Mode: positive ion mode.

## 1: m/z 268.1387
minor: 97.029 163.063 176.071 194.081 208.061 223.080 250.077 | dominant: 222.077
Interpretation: Ion formula probably C10H22NO7+. This ion alone may not settle the call. Much of the strong signal is not assigned to this ion. tR 158 s.

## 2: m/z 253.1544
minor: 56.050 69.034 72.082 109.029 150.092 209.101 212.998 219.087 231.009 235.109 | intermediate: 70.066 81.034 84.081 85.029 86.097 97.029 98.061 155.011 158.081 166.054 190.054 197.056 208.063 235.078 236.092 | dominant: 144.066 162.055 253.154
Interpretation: By mass alone: 150.092 C9H12NO+, 144.066 C6H10NO3+, 109.029 C6H5O2+, 98.061 C5H8NO+, 97.029 C5H5O2+, 86.097 C5H12N+, 85.029 C4H5O2+, 84.081 C5H10N+, 81.034 C5H5O+, 69.034 C4H5O+. Ranked ion formulas (unconfirmed): C13H21N2O3+, score 0.27. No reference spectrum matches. tR 158 s.

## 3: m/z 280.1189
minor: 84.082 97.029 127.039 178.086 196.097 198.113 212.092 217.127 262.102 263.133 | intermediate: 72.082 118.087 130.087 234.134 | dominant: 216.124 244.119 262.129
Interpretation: By mass alone: 130.087 C6H12NO2+, 118.087 C5H12NO2+, 72.082 C4H10N+. Formula: undetermined. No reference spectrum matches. tR 159 s.

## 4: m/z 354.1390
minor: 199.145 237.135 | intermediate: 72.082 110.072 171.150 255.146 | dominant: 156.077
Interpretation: Ion formula probably C13H24NO10+. This ion alone may not settle the call. tR 159 s.

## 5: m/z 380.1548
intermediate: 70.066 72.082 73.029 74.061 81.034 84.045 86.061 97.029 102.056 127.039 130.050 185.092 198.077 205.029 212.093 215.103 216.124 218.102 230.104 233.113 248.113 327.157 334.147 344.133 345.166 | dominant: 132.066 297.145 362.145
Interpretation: Losses from the precursor: H2O to 362.145, C5H8O4 to 248.113, C6H10O5 to 218.102. By mass alone: 132.066 C5H10NO3+, 130.050 C5H8NO3+, 127.039 C6H7O3+, 102.056 C4H8NO2+, 97.029 C5H5O2+, 86.061 C4H8NO+, 84.045 C4H6NO+, 81.034 C5H5O+, 74.061 C3H8NO+, 73.029 C3H5O2+, 72.082 C4H10N+, 70.066 C4H8N+. Formula: undetermined. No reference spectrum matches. tR 159 s.

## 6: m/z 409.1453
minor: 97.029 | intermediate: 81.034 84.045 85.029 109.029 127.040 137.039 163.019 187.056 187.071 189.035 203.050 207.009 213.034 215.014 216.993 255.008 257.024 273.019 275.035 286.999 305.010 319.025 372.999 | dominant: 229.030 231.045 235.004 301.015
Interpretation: By mass alone: 127.040 C6H7O3+, 109.029 C6H5O2+, 97.029 C5H5O2+, 85.029 C4H5O2+, 84.045 C4H6NO+, 81.034 C5H5O+. Formula: undetermined. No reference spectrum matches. tR 159 s.

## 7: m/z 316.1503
minor: 110.061 130.050 147.077 148.061 [C5H10NO4+ (C8H12N2O2 lost)] 157.008 201.088 218.114 298.083 298.132 | intermediate: 114.056 [C5H8NO2+] 162.092 [C10H12NO+ (C3H10N2O5 lost)] 169.098 [C8H13N2O2+ (C5H9NO4 lost)] 219.098 [C8H15N2O5+ (C5H7NO lost)] | dominant: 70.066 [C4H8N+] 141.103 [C7H13N2O+ (C6H9NO5 lost)]
Interpretation: Tentatively Pro-Ala-Glu, CC(NC(=O)C1CCCN1)C(=O)NC(CCC(=O)O)C(=O)O or a related isomer (C13H21N3O6, [M+H]+). (p = 0.51). tR 159 s.
Ranked candidates for C13H21N3O6 [M+H]+: 16% Pro-Ala-Glu, CC(NC(=O)C1CCCN1)C(=O)NC(CCC(=O)O)C(=O)O; 84% not listed

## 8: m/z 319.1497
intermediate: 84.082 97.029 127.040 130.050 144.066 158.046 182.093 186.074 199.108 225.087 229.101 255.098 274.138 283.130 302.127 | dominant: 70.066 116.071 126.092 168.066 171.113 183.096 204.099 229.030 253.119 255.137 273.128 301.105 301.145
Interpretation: Losses from the precursor: 2 H2O to 283.130, C8H13NO5 to 116.071. By mass alone: 171.113 C8H15N2O2+, 168.066 C8H10NO3+, 158.046 C6H8NO4+, 144.066 C6H10NO3+, 130.050 C5H8NO3+, 127.040 C6H7O3+, 126.092 C7H12NO+, 116.071 C5H10NO2+, 97.029 C5H5O2+, 84.082 C5H10N+. Commonly read as 84.082 (lysine or pipecolate immonium), though other structures fit. Formula: undetermined. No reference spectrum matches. tR 159 s.

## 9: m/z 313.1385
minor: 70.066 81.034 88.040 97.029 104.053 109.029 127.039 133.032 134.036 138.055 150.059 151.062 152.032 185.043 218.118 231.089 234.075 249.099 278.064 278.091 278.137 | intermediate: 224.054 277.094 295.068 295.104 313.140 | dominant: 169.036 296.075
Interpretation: Ion formula probably C14H21N2O6+. This ion alone may not settle the call. tR 159 s.

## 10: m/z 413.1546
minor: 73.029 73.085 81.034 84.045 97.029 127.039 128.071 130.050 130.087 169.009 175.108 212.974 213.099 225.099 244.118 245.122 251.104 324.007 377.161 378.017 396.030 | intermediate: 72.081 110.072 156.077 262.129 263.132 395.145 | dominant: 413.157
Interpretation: Losses from the precursor: H2O to 395.145, C6H10O5 to 251.104. By mass alone: 156.077 C6H10N3O2+, 130.087 C6H12NO2+, 130.050 C5H8NO3+, 128.071 C6H10NO2+, 127.039 C6H7O3+, 110.072 C5H8N3+, 97.029 C5H5O2+, 84.045 C4H6NO+, 81.034 C5H5O+, 73.029 C3H5O2+, 72.081 C4H10N+. Commonly read as 110.072 (histidine immonium), though other structures fit. Formula: undetermined. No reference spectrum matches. tR 159 s.

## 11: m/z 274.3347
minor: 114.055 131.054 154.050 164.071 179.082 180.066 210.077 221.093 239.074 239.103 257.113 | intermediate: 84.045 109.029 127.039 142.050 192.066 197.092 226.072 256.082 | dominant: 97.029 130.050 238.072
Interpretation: Formula: undetermined. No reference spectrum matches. tR 159 s.

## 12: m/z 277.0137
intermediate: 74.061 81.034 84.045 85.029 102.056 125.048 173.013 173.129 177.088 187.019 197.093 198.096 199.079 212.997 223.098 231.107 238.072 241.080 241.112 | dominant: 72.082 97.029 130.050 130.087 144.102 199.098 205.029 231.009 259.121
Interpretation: Losses from the precursor: CH2O2 to 231.009. By mass alone: 130.050 C5H8NO3+, 102.056 C4H8NO2+, 97.029 C5H5O2+, 85.029 C4H5O2+, 84.045 C4H6NO+, 81.034 C5H5O+, 74.061 C3H8NO+, 72.082 C4H10N+. Commonly read as 84.045 (glutamate or glutamine fragment), though other structures fit. Formula: undetermined. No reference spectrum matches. tR 159 s.

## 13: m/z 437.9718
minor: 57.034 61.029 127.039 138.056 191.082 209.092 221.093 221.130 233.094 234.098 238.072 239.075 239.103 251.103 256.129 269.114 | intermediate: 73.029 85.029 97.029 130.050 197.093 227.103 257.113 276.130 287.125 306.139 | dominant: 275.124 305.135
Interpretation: By mass alone: 130.050 C5H8NO3+, 127.039 C6H7O3+, 97.029 C5H5O2+, 85.029 C4H5O2+, 73.029 C3H5O2+. Formula: undetermined. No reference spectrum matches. tR 160 s.

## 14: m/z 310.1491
minor: 72.081 [C4H10N+] 212.056 [C9H10NO5+ (C3H14O3 lost)] | intermediate: 70.066 [C4H8N+] 81.034 [C5H5O+] 84.045 [C4H6NO+] 84.082 [C5H10N+] 114.056 [C5H8NO2+ (C7H16O6 lost)] 127.040 [C6H7O3+ (C6H17NO5 lost)] 130.050 [C5H8NO3+ (C7H16O5 lost)] 130.087 [C6H12NO2+ (C6H12O6 lost)] 142.050 [C6H8NO3+ (C6H16O5 lost)] 186.008 194.081 [C10H12NO3+ (C2H12O5 lost)] 202.070 212.092 [C10H14NO4+ (C2H10O4 lost)] 221.044 240.019 258.029 274.130 [C12H20NO6+ (2 H2O lost)] 275.056 292.120 293.116 294.029 297.040 300.040 | dominant: 97.029 [C5H5O2+] 150.092 [C9H12NO+ (C3H12O7 lost)] 238.072
Interpretation: Ion formula probably C12H24NO8+. (p = 0.56). tR 160 s.

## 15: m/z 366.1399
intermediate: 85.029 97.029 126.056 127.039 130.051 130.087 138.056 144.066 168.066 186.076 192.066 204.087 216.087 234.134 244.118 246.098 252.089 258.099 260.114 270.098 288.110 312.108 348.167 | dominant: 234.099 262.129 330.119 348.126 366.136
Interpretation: Losses from the precursor: C5H8O4 to 234.099. By mass alone: 168.066 C8H10NO3+, 144.066 C6H10NO3+, 138.056 C7H8NO2+, 130.087 C6H12NO2+, 130.051 C5H8NO3+, 127.039 C6H7O3+, 126.056 C6H8NO2+, 97.029 C5H5O2+, 85.029 C4H5O2+. Formula: undetermined. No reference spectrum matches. tR 160 s.

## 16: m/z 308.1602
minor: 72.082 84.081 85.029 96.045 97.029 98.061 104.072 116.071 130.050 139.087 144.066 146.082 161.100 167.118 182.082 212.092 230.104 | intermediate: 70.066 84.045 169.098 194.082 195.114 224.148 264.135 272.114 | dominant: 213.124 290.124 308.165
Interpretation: By mass alone: 169.098 C8H13N2O2+, 167.118 C9H15N2O+, 146.082 C6H12NO3+, 144.066 C6H10NO3+, 139.087 C7H11N2O+, 130.050 C5H8NO3+, 116.071 C5H10NO2+, 98.061 C5H8NO+, 97.029 C5H5O2+, 96.045 C5H6NO+, 85.029 C4H5O2+, 84.081 C5H10N+, 84.045 C4H6NO+, 72.082 C4H10N+, 70.066 C4H8N+. Commonly read as 84.045 (glutamate or glutamine fragment), 70.066 (proline immonium), though other structures fit. Formula: undetermined. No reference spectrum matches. tR 160 s.

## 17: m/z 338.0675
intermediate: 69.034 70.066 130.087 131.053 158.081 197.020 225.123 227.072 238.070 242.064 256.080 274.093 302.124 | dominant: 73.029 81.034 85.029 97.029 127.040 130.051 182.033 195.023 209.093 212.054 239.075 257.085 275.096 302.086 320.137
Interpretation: By mass alone: 130.087 C6H12NO2+, 130.051 C5H8NO3+, 127.040 C6H7O3+, 97.029 C5H5O2+, 85.029 C4H5O2+, 81.034 C5H5O+, 73.029 C3H5O2+, 70.066 C4H8N+, 69.034 C4H5O+. Commonly read as 70.066 (proline immonium), though other structures fit. Formula: undetermined. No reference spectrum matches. tR 160 s.

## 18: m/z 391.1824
minor: 70.066 [C4H8N+] 72.082 [C4H10N+] 81.034 [C5H5O+] 85.029 [C4H5O2+] 97.029 [C5H5O2+] 99.044 [C5H7O2+] 109.029 [C6H5O2+] 116.071 [C5H10NO2+] 128.071 [C6H10NO2+] 130.050 [C5H8NO3+] 188.092 [C8H14NO4+] 215.014 229.118 230.066 [C9H12NO6+ (C6H15N3O2 lost)] 256.129 [C11H18N3O4+ (C4H9NO4 lost)] 274.141 [C11H20N3O5+ (C4H7NO3 lost)] 276.120 [C10H18N3O6+ (C5H9NO2 lost)] 301.154 [C14H23NO6+•] 302.135 [C12H20N3O6+ (C3H7NO2 lost)] 307.130 320.147 [C12H22N3O7+ (C3H5NO lost)] 345.179 [C14H25N4O6+ (CH2O2 lost)] 355.157 | intermediate: 127.040 [C6H7O3+] 204.099 [C7H14N3O4+ (C8H13NO4 lost)] 319.162 [C12H23N4O6+ (C3H4O2 lost)] 373.173 [C15H25N4O7+ (H2O lost)] | dominant: 391.183 [C15H27N4O8+ (precursor)]
Interpretation: Ion formula probably C15H27N4O8+. This ion alone may not settle the call. (p = 0.89). tR 160 s.

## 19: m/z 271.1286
minor: 69.034 [C4H5O+] 81.034 [C5H5O+ (C7H14N2O4 lost)] 85.029 [C4H5O2+ (C8H14N2O3 lost)] 97.029 [C5H5O2+ (C7H14N2O3 lost)] 111.045 [C6H7O2+ (C6H12N2O3 lost)] 117.055 [C5H9O3+ (C7H10N2O2 lost)] 124.040 [C6H6NO2+ (C6H13NO3 lost)] 130.087 [C6H12NO2+ (C6H7NO3 lost)] 139.087 [C7H11N2O+ (C5H8O4 lost)] 142.050 [C6H8NO3+ (C6H11NO2 lost)] 155.011 168.066 [C8H10NO3+ (C4H9NO2 lost)] 181.098 [C9H13N2O2+ (C3H6O3 lost)] 182.094 [C10H14O3+•] 193.098 [C10H13N2O2+ (C2H6O3 lost)] 200.092 [C9H14NO4+ (C3H5NO lost)] 223.109 [C11H15N2O3+ (CH4O2 lost)] 225.088 [C10H13N2O4+ (C2H6O lost)] 229.029 235.107 241.084 253.086 254.103 [C12H16NO5+ (NH3 lost)] | intermediate: 70.066 [C4H8N+] 84.082 [C5H10N+ (C7H9NO5 lost)] 174.076 [C7H12NO4+ (C5H7NO lost)] 253.117 | dominant: 271.130 [C12H19N2O5+ (precursor)]
Interpretation: Composition C12H19N2O5+; not identified further. This scan alone may not settle the call. (p = 0.93). tR 160 s.

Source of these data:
Source given for the study: cereal vinegar sediment (food)
MS platform: Q Exactive HF-X
Sample: extract: 80% methanol; method: positive mode, HSS T3, Q Exactive HF-X; material: cereal vinegar sediment
Project: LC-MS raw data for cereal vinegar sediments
